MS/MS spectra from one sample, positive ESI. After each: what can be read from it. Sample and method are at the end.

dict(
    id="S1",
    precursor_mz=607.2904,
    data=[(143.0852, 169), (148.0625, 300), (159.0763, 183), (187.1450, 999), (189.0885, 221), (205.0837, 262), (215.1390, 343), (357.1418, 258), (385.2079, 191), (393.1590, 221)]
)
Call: Low-mass fragments fit 143.0852 C11H11+. It comes off at 175 s.

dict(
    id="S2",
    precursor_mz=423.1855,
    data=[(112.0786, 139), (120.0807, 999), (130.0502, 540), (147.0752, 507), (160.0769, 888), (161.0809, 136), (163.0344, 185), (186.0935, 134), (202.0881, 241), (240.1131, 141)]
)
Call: Low-mass fragments fit 147.0752 C5H11N2O3+, 130.0502 C5H8NO3+. It comes off at 175 s.

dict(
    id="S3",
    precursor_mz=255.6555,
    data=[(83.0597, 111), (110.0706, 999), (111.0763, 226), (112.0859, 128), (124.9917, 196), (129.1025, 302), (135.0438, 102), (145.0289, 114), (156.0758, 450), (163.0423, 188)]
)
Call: No confident match or formula. It comes off at 176 s.

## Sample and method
Source: Solanum tuberosum
Mass spectrometer: maXis Impact
Flesh color: White
Method: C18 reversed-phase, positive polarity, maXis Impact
Material: potato tuber
Strain: Atlantic
Treatment: Baked
Dataset: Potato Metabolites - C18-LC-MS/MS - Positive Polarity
Tags: Potato metabolites
